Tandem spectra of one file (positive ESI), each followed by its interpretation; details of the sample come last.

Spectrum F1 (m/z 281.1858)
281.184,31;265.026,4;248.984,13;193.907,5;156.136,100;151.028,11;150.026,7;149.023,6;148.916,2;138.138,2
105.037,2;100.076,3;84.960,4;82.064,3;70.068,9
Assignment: Tentative composition C15H25N2O3+. Some main peaks are unassigned, so the spectrum may be mixed. Elutes at 899 s.

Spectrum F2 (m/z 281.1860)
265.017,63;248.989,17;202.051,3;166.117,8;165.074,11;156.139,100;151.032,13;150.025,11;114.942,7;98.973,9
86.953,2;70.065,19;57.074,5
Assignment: Ion C15H25N2O3+, likely [M+H]+ of C15H24N2O3; structure open. This scan alone may not settle the call. Elutes at 909 s.
Peak assignments: 156.139 C9H18NO+ | 70.065 C4H8N+

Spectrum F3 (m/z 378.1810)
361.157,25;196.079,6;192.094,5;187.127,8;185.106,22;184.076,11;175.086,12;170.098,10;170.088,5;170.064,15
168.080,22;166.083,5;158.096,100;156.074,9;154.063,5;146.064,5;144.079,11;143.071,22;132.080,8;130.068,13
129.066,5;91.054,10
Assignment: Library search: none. No confident formula. Mass differences fit NH3 to 361.157. Small ions: 158.096 C11H12N+, 143.071 C7H11O3+, 91.054 C7H7+. Elutes at 911 s.

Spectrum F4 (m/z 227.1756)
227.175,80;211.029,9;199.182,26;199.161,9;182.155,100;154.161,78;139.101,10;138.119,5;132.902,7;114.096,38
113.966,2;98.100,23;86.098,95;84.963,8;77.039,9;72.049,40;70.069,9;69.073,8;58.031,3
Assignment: Tentative composition C12H23N2O2+. This scan alone may not settle the call. Some main peaks are unassigned, so the spectrum may be mixed. Elutes at 915 s.

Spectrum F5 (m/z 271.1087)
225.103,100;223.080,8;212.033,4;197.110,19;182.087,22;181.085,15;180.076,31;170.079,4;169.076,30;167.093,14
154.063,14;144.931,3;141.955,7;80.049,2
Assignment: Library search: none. No confident formula. Mass differences fit CH2O2 to 225.103, C2H2O3 to 197.110. Elutes at 931 s.

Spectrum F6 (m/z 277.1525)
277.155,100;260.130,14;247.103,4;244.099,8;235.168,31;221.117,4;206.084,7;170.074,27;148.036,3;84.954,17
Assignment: Tentative composition C18H18N3+. The selected precursor is its M+1 isotope peak. Elutes at 937 s.

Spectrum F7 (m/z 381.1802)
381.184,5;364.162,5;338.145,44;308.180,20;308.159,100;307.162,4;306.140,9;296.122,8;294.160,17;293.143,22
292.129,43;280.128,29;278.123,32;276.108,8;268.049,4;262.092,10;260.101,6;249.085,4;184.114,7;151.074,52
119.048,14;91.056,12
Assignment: Composition C22H25N2O4+; not identified further. This scan alone may not settle the call. Some main peaks are unassigned, so the spectrum may be mixed. Elutes at 937 s.

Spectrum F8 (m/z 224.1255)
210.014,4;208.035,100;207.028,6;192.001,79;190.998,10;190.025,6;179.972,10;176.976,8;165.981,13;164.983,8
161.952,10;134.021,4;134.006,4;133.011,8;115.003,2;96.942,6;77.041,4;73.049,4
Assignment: Tentative composition C10H19NNaO3+. This ion alone may not settle the call. Some main peaks are unassigned, so the spectrum may be mixed. Elutes at 939 s.

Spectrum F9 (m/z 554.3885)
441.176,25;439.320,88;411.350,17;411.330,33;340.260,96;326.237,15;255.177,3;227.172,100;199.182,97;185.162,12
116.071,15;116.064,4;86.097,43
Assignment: Tentative composition C28H52N5O6+. Elutes at 940 s.
Peak assignments: 439.320 C27H41N3O2+• | 411.350 C26H43N4+ | 340.260 C18H34N3O3+ | 199.182 C11H23N2O+ | 116.071 C5H10NO2+ | 86.097 C5H12N+

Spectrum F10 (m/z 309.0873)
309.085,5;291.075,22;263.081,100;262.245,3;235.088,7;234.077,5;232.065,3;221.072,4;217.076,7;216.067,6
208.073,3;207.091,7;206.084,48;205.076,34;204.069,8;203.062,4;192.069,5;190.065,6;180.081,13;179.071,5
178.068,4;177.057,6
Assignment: [M+H]+ of C17H12N2O4; best candidate, uncertain: Flazin, O=C(O)c1cc2c([nH]c3ccccc32)c(-c2ccc(CO)o2)n1. Elutes at 945 s.
Chance of each structure for C17H12N2O4 [M+H]+: Flazin, O=C(O)c1cc2c([nH]c3ccccc32)c(-c2ccc(CO)o2)n1, p=0.52 | O=C1c2ncccc2-c2[nH]c(=O)c3cc(CO)c(CO)cc3c21, p=0.03 | not listed, p=0.45
Peak assignments: 309.085 precursor | 263.081 C16H11N2O2+ | 221.072 C14H9N2O+ | 217.076 C15H9N2+ | 216.067 C12H10NO3+ | 207.091 C14H11N2+ | 206.084 C14H10N2+• | 205.076 C14H9N2+ | 190.065 C14H8N+ | 180.081 C13H10N+

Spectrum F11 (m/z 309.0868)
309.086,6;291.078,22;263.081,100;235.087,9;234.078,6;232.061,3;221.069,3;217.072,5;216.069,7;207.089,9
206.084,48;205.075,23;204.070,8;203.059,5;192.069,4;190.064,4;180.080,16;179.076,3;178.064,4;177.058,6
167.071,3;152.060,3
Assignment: [M+H]+ of C17H12N2O4; best candidate, uncertain: Flazin, O=C(O)c1cc2c([nH]c3ccccc32)c(-c2ccc(CO)o2)n1. Elutes at 946 s.
Chance of each structure for C17H12N2O4 [M+H]+: Flazin, O=C(O)c1cc2c([nH]c3ccccc32)c(-c2ccc(CO)o2)n1, p=0.51 | O=C1c2ncccc2-c2[nH]c(=O)c3cc(CO)c(CO)cc3c21, p=0.03 | not listed, p=0.46
Peak assignments: 309.086 precursor | 291.078 C17H11N2O3+ | 263.081 C16H11N2O2+ | 235.087 C15H11N2O+ | 206.084 C14H10N2+• | 180.080 C13H10N+

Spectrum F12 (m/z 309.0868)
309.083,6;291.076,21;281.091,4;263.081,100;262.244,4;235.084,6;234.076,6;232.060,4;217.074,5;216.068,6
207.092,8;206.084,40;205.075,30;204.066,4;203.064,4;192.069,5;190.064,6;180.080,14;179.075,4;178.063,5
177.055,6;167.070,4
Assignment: [M+H]+ of C17H12N2O4; best candidate, uncertain: Flazin, O=C(O)c1cc2c([nH]c3ccccc32)c(-c2ccc(CO)o2)n1. Elutes at 947 s.
Chance of each structure for C17H12N2O4 [M+H]+: Flazin, O=C(O)c1cc2c([nH]c3ccccc32)c(-c2ccc(CO)o2)n1, p=0.51 | O=C1c2ncccc2-c2[nH]c(=O)c3cc(CO)c(CO)cc3c21, p=0.03 | not listed, p=0.46
Peak assignments: 291.076 C17H11N2O3+ | 263.081 C16H11N2O2+ | 207.092 C14H11N2+ | 206.084 C14H10N2+• | 204.066 C11H10NO3+ | 190.064 C14H8N+ | 177.055 C10H9O3+

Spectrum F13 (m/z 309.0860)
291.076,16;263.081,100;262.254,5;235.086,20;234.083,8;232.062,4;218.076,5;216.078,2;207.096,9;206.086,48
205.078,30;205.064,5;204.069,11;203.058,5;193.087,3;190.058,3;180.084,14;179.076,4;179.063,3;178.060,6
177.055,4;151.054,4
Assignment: Tentative composition C17H13N2O4+. The call may need more than this one scan. Elutes at 949 s.
Chance of each structure for C17H12N2O4 [M+H]+: Flazin, O=C(O)c1cc2c([nH]c3ccccc32)c(-c2ccc(CO)o2)n1, p=0.23 | Chaetominedione, O=c1[nH]c(=O)c(-c2ccc(CO)o2)c2[nH]c3ccccc3cc1-2, p=0.04 | not listed, p=0.73
Peak assignments: 291.076 C17H11N2O3+ | 263.081 C16H11N2O2+ | 204.069 C14H8N2+• | 177.055 C10H9O3+ | 151.054 C12H7+

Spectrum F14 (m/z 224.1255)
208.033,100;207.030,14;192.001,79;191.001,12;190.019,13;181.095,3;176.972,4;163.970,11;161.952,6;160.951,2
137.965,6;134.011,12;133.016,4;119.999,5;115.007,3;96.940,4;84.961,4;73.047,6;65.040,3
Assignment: Tentative composition C10H19NNaO3+. This ion alone may not settle the call. Some main peaks are unassigned, so the spectrum may be mixed. Elutes at 951 s.

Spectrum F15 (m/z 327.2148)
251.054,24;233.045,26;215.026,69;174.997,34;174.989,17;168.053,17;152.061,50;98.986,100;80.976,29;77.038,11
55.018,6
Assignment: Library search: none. No confident formula. Small ions: 77.038 C6H5+, 55.018 C3H3O+. Elutes at 961 s.

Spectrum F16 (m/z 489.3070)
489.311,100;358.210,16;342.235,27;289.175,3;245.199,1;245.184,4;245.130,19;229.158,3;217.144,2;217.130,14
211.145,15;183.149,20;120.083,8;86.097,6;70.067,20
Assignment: Ion C26H41N4O5+, likely [M+H]+ of C26H40N4O5; structure open. Class: Polypeptides. Elutes at 965 s.
Peak assignments: 489.311 precursor | 289.175 C13H25N2O5+ | 245.130 C14H17N2O2+ | 217.130 C8H17N4O3+ | 211.145 C11H19N2O2+ | 183.149 C10H19N2O+ | 86.097 C5H12N+

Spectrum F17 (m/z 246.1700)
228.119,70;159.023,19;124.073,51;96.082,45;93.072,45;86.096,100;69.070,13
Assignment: Composition C12H24NO4+; not identified further. Elutes at 971 s.

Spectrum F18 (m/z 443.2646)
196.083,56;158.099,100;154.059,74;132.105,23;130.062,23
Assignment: Composition C24H35N4O4+; not identified further. This scan alone may not settle the call. Elutes at 993 s.

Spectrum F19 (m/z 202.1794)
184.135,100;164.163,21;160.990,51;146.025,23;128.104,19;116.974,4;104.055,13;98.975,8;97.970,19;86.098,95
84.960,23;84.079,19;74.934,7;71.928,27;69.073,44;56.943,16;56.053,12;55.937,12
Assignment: Tentative composition C11H24NO2+. Some main peaks are unassigned, so the spectrum may be mixed. Elutes at 995 s.

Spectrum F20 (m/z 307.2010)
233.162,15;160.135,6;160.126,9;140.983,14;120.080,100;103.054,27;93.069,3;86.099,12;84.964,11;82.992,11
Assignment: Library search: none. Formula candidates: C17H27N2O3+ (38% of fragment height). Small ions: 120.080 C8H10N+, 103.054 C8H7+. Possible markers: 120.080 (phenylalanine immonium). Elutes at 1004 s.

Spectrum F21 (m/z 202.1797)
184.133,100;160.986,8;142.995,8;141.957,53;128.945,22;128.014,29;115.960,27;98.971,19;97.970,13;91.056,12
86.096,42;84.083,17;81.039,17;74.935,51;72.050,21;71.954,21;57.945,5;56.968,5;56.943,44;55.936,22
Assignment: Tentative composition C11H24NO2+. Some main peaks are unassigned, so the spectrum may be mixed. Elutes at 1013 s.

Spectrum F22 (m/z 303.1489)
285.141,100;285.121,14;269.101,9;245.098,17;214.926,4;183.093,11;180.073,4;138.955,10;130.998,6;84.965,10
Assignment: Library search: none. Formula candidates: C18H24O2P+ (36% of fragment height). Elutes at 1022 s.

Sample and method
Source given for the study: vinegar
Acquired on: Agilent 5977B,  TripleTOF5600
Material: commercial vinegar
Dataset: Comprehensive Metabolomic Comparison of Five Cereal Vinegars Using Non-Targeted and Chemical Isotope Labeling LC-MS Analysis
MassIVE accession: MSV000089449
